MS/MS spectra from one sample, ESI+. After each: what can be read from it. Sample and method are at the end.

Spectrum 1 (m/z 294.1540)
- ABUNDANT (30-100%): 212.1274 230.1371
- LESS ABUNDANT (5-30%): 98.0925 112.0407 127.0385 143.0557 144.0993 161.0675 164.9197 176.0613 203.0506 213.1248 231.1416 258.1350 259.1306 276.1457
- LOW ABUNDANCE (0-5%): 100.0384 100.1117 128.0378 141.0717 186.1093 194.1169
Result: C12H24NO7+; most likely C12H23NO7 as [M+H]+. No structure assigned. This scan alone may not settle the call. Confidence 0.92. Retention time: 0.4 min.
Candidates for C12H23NO7 [M+H]+, with the chance of each: CC(C)CC(NC(C=O)C(O)C(O)C(O)CO)C(=O)O: 0.14 | CCC(C)C(NC(C=O)C(O)C(O)C(O)CO)C(=O)O (in silico): 0.04 | not listed: 0.82
Assigned peaks: 100.0384: C4H6NO2+ | 127.0385: C6H7O3+ | 194.1169: C11H16NO2+ | 212.1274: C11H18NO3+ | 230.1371: C11H20NO4+

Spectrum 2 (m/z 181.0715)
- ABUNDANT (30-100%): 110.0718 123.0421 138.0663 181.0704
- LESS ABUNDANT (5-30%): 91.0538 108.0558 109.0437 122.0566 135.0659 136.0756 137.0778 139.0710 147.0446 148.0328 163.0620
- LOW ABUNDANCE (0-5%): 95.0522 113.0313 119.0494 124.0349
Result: [M+H]+ of C7H8N4O2, probably Theobromine, Cn1cnc2c1c(=O)[nH]c(=O)n2C. Likely class: Imidazopyrimidines. Confidence 0.87. Retention time: 0.7 min.
Candidates for C7H8N4O2 [M+H]+, with the chance of each: Theobromine, Cn1cnc2c1c(=O)[nH]c(=O)n2C: 0.87 | not listed: 0.13
Assigned peaks: 108.0558: C5H6N3+ | 110.0718: C5H8N3+ | 123.0421: C5H5N3O+• | 135.0659: C6H7N4+ | 138.0663: C6H8N3O+ | 181.0704: precursor

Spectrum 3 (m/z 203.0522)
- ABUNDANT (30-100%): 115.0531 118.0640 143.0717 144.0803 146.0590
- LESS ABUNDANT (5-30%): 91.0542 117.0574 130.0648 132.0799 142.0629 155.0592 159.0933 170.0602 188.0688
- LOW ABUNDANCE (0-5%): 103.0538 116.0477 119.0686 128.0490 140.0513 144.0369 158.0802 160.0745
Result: By mass alone: 130.0648 C9H8N+, 115.0531 C9H7+, 91.0542 C7H7+. Retention time: 0.8 min.

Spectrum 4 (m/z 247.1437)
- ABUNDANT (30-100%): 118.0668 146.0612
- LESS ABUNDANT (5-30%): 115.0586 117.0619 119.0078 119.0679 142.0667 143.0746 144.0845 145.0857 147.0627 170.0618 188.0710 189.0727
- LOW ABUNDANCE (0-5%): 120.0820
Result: Ion formula probably C14H19N2O2+. The call may need more than this one scan. Some main peaks are unassigned, so the spectrum may be mixed. Retention time: 1.2 min.

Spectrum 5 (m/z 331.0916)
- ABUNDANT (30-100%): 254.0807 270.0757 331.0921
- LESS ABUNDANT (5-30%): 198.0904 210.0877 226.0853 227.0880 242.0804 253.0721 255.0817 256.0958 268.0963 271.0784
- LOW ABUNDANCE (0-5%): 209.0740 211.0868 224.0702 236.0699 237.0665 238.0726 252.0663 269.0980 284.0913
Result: [M+H]+ of C16H14N2O6, probably COC(=O)c1c(C)nc(C)c(C(=O)O)c1-c1ccccc1[N+](=O)[O-]. Confidence 0.73. Retention time: 2.7 min.
Candidates for C16H14N2O6 [M+H]+, with the chance of each: COC(=O)c1c(C)nc(C)c(C(=O)O)c1-c1ccccc1[N+](=O)[O-]: 0.73 | not listed: 0.27
Assigned peaks: 198.0904: C13H12NO+ | 226.0853: C14H12NO2+ | 236.0699: C15H10NO2+ | 242.0804: C14H12NO3+ | 253.0721: C15H11NO3+• | 254.0807: C15H12NO3+ | 256.0958: C15H14NO3+ | 270.0757: C15H12NO4+ | 331.0921: precursor

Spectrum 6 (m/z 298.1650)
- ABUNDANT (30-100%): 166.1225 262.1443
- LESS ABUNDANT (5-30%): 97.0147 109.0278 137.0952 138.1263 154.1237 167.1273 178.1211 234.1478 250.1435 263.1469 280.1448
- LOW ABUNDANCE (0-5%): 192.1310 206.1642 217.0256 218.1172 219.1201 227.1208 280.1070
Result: Composition C15H24NO5+; not identified further. This scan alone may not settle the call. Retention time: 3.1 min.

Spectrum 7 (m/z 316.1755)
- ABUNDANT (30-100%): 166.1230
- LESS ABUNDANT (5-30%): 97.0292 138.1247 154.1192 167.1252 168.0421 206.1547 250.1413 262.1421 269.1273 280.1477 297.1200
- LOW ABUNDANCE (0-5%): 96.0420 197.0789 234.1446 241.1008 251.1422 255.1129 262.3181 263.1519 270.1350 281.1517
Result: Ion formula probably C15H26NO6+. The call may need more than this one scan. Retention time: 3.2 min.

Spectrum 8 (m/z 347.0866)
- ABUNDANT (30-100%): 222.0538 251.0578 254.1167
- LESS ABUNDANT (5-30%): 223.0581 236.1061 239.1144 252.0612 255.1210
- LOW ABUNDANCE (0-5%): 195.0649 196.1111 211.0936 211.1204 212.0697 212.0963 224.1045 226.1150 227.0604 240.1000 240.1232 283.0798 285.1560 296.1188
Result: Ion formula probably C16H15N2O7+. Confidence 0.59. Retention time: 3.2 min.
Candidates for C16H14N2O7 [M+H]+, with the chance of each: COC(=O)c1c(C)nc(CO)c(C(=O)O)c1-c1ccccc1[N+](=O)[O-]: 0.15 | COC(=O)c1c(CO)nc(C)c(C(=O)O)c1-c1cccc([N+](=O)[O-])c1 (in silico): 0.06 | COC(=O)c1c(C)nc(CO)c(C(=O)O)c1-c1cccc([N+](=O)[O-])c1 (in silico): 0.03 | not listed: 0.76
Assigned peaks: 222.0538: C14H8NO2+ | 251.0578: C15H9NO3+•

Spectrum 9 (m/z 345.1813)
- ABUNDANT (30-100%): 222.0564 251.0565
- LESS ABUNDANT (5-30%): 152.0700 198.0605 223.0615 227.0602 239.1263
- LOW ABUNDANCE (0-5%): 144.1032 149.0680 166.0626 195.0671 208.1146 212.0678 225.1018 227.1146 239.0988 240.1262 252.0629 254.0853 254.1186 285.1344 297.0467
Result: Ion formula probably C19H25N2O4+. This scan alone may not settle the call. Some main peaks are unassigned, so the spectrum may be mixed. Retention time: 3.2 min.

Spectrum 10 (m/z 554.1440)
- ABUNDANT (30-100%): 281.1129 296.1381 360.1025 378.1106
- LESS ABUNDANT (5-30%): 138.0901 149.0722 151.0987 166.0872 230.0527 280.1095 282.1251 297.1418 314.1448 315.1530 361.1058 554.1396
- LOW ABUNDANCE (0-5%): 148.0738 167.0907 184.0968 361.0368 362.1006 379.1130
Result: C23H28N3O11S+; most likely C23H27N3O11S as [M+H]+. No structure assigned. Confidence 0.76. Retention time: 3.3 min.
Assigned peaks: 138.0901: C8H12NO+ | 184.0968: C9H14NO3+ | 281.1129: C13H17N2O5+ | 296.1381: C17H18N3O2+ | 378.1106: C17H20N3O5S+ | 554.1396: precursor

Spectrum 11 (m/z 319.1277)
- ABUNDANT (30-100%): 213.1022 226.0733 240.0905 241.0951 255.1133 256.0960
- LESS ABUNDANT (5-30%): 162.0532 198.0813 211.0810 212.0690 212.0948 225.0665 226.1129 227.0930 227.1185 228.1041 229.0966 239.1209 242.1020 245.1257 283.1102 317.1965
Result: C16H19N2O5+; most likely C16H18N2O5 as [M+H]+. No structure assigned. Confidence 0.88. Retention time: 3.4 min.
Candidates for C16H18N2O5 [M+H]+, with the chance of each: C=CC1=C(C)C(O)(C=C2NC(=O)C(CCC(=O)O)=C2C)NC1=O: 0.09 | C=CC1=C(C)C(=O)NC1(O)C=C1NC(=O)C(CCC(=O)O)=C1C: 0.08 | C=CC1=C(C)C(=O)NC1=CC1(O)NC(=O)C(CCC(=O)O)=C1C: 0.05 | not listed: 0.78
Assigned peaks: 162.0532: C9H8NO2+ | 212.0690: C13H10NO2+ | 212.0948: C13H12N2O+• | 213.1022: C13H13N2O+ | 226.0733: C13H10N2O2+• | 227.0930: C14H13NO2+• | 229.0966: C13H13N2O2+ | 241.0951: C14H13N2O2+ | 242.1020: C11H16NO5+ | 245.1257: C14H17N2O2+ | 255.1133: C15H15N2O2+ | 256.0960: C15H14NO3+

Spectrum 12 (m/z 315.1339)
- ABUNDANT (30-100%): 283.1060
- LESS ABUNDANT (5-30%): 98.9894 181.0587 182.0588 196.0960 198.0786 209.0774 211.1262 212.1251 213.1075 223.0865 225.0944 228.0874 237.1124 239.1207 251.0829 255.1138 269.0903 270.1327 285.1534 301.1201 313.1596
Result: C17H19N2O4+; most likely C17H18N2O4 as [M+H]+. No structure assigned. Confidence 0.73. Retention time: 3.7 min.
Candidates for C17H18N2O4 [M+H]+, with the chance of each: DMCM, CCc1c(C(=O)OC)ncc2[nH]c3cc(OC)c(OC)cc3c12: 0.11 | not listed: 0.89
Assigned peaks: 182.0588: C12H8NO+ | 196.0960: C10H14NO3+ | 223.0865: C14H11N2O+ | 237.1124: C13H17O4+ | 269.0903: C15H13N2O3+ | 283.1060: C16H15N2O3+

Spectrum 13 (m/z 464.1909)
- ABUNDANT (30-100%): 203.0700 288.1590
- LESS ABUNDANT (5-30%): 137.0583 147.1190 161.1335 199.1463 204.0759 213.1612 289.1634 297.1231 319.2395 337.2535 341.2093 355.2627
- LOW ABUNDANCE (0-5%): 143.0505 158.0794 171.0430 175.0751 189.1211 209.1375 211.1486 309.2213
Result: C23H30NO9+; most likely C23H29NO9 as [M+H]+. No structure assigned. Confidence 0.84. Retention time: 4.0 min.
Candidates for C23H29NO9 [M+H]+, with the chance of each: COc1cc(C=CC=CC(=O)N2CCCCC2)ccc1OC1OC(C(=O)O)C(O)C(O)C1O (in silico): 0.20 | not listed: 0.80
Assigned peaks: 137.0583: C8H9O2+ | 175.0751: C11H11O2+ | 199.1463: C15H19+ | 203.0700: C12H11O3+ | 209.1375: C9H21O5+ | 211.1486: C16H19+ | 288.1590: C17H22NO3+

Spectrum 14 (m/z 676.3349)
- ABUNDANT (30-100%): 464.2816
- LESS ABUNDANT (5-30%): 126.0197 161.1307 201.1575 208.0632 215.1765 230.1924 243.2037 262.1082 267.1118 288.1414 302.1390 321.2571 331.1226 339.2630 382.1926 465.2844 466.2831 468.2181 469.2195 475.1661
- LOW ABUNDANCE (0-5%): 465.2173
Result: C32H54NO12S+; most likely C32H53NO12S as [M+H]+. No structure assigned. Confidence 0.76. Retention time: 4.2 min.
Candidates for C32H53NO12S [M+H]+, with the chance of each: CC(CCC(=O)NCCS(=O)(=O)O)C1CCC2C3C(O)CC4CC(OC5OC(C(=O)O)C(O)C(O)C5O)CCC4(C)C3CCC12C (in silico): 0.19 | not listed: 0.81
Assigned peaks: 208.0632: C7H14NO4S+ | 230.1924: C13H28NS+ | 262.1082: C11H20NO4S+ | 321.2571: C24H33+ | 331.1226: C11H23O11+

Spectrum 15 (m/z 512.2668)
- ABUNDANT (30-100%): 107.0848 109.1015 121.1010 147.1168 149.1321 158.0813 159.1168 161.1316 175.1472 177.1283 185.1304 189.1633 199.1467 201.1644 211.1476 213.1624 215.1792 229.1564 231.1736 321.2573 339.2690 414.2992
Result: Likely glycodeoxycholic acid 3-sulfate, CC(CCC(=O)NCC(=O)O)C1CCC2C3CCC4CC(OS(=O)(=O)O)CCC4(C)C3CC(O)C12C or a close isomer (C26H43NO8S, [M+H-H2O]+). Likely class: Steroids and steroid derivatives. Confidence 0.74. Retention time: 4.2 min.
Candidates, with the chance of each: glycodeoxycholic acid 3-sulfate, CC(CCC(=O)NCC(=O)O)C1CCC2C3CCC4CC(OS(=O)(=O)O)CCC4(C)C3CC(O)C12C as [M+H-H2O]+: 0.27 | CC(CCC(=O)NCC(=O)O)C1CCC2C3C(O)CC4CC(OS(=O)(=O)O)CCC4(C)C3CCC12C as [M+H-H2O]+: 0.10 | CC(CCC(=O)NCC(=O)O)C1CCC2C3C=CC4CC(OS(=O)(=O)O)CCC4(C)C3CCC12C as [M+H]+ (in silico): 0.03 | not listed: 0.60
Assigned peaks: 107.0848: C8H11+ | 109.1015: C8H13+ | 121.1010: C9H13+ | 147.1168: C11H15+ | 149.1321: C11H17+ | 158.0813: C7H12NO3+ | 159.1168: C12H15+ | 161.1316: C12H17+ | 175.1472: C13H19+ | 185.1304: C14H17+ | 189.1633: C14H21+ | 199.1467: C15H19+ | 211.1476: C16H19+ | 213.1624: C16H21+ | 215.1792: C16H23+ | 229.1564: C16H21O+ | 231.1736: C16H23O+ | 321.2573: C24H33+ | 339.2690: C21H39OS+ | 414.2992: C26H40NO3+

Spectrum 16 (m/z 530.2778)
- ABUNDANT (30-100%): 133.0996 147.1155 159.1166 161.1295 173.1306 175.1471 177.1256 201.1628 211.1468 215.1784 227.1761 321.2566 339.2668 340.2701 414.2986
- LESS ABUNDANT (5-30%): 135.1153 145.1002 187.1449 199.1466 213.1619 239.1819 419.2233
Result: Ion formula probably C26H44NO8S+. This ion alone may not settle the call. Confidence 0.81. Retention time: 4.2 min.
Assigned peaks: 133.0996: C10H13+ | 135.1153: C10H15+ | 145.1002: C11H13+ | 147.1155: C11H15+ | 159.1166: C12H15+ | 173.1306: C13H17+ | 175.1471: C13H19+ | 177.1256: C12H17O+ | 199.1466: C15H19+ | 201.1628: C15H21+ | 211.1468: C16H19+ | 213.1619: C16H21+ | 215.1784: C16H23+ | 239.1819: C15H27S+ | 321.2566: C24H33+ | 339.2668: C24H35O+ | 419.2233: C24H35O4S+

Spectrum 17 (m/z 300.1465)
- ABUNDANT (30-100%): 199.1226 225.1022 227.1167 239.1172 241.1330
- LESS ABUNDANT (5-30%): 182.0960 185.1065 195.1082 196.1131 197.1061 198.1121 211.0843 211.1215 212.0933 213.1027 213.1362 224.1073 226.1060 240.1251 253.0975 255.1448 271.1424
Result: Precursor loses C2H4O2 to 240.1251. Tentative formulas, best first: C14H23ClN3O2+ (score 0.21, explains 61%). Retention time: 4.3 min.

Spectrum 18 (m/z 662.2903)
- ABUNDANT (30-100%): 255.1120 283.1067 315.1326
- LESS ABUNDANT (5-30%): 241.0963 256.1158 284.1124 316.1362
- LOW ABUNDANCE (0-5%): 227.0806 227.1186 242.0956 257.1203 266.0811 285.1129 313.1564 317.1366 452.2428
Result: Tentative formulas, best first: C35H45NNaO10+ (score 0.10, explains 96%). Retention time: 4.4 min.

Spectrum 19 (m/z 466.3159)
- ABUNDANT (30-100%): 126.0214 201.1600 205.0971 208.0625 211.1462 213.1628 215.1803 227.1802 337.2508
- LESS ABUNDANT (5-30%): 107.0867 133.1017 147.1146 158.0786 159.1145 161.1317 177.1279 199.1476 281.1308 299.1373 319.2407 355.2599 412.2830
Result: Composition C26H44NO6+; not identified further. This scan alone may not settle the call. Retention time: 4.4 min.

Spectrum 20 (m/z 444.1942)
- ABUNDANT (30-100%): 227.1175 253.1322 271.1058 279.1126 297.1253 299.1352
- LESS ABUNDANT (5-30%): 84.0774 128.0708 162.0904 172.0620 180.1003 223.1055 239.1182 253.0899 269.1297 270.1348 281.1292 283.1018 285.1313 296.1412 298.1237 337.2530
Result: Tentative formulas, best first: C23H30N3O4S+ (score 0.56, explains 87%). The first would be C23H29N3O4S as [M+H]+. Assuming C23H30N3O4S+: fragments: 298.1237 C18H20NOS+, 285.1313 C18H21OS+, 281.1292 C14H21N2O2S+, 279.1126 C17H15N2O2+, 271.1058 C15H15N2O3+, 253.1322 C16H17N2O+, 239.1182 C15H15N2O+, 227.1175 C14H15N2O+, 223.1055 C11H15N2O3+, 180.1003 C10H14NO2+, 162.0904 C10H12NO+, 128.0708 C6H10NO2+. Retention time: 4.4 min.

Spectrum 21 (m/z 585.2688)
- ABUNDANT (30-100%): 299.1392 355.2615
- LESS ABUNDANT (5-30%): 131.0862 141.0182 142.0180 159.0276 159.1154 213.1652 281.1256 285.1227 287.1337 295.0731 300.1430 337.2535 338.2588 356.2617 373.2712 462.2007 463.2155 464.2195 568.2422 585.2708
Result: Ion formula probably C33H37N4O6+. Retention time: 4.7 min.

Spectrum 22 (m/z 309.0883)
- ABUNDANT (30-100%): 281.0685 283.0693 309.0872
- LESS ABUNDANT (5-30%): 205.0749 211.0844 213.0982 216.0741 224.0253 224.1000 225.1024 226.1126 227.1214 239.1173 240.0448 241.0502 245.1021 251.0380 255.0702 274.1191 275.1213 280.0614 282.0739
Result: [M+H]+ of C17H13ClN4; best candidate, uncertain: alprazolam, Cc1nnc2n1-c1ccc(Cl)cc1C(c1ccccc1)=NC2. Likely class: Benzodiazepines. Confidence 0.58. Retention time: 4.7 min.
Candidates for C17H13ClN4 [M+H]+, with the chance of each: alprazolam, Cc1nnc2n1-c1ccc(Cl)cc1C(c1ccccc1)=NC2: 0.58 | not listed: 0.42
Assigned peaks: 205.0749: C14H9N2+ | 224.0253: C14H7ClN+ | 240.0448: C14H9ClN2+• | 241.0502: C14H10ClN2+ | 274.1191: C17H14N4+• | 280.0614: C16H11ClN3+ | 281.0685: C16H12ClN3+• | 309.0872: precursor

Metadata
Organism: Homo sapiens
Acquired on: maXis
Material: plasma
Title: S aureus infection biomarkers
Keywords: GNPS, Metabolomics, plasma, human
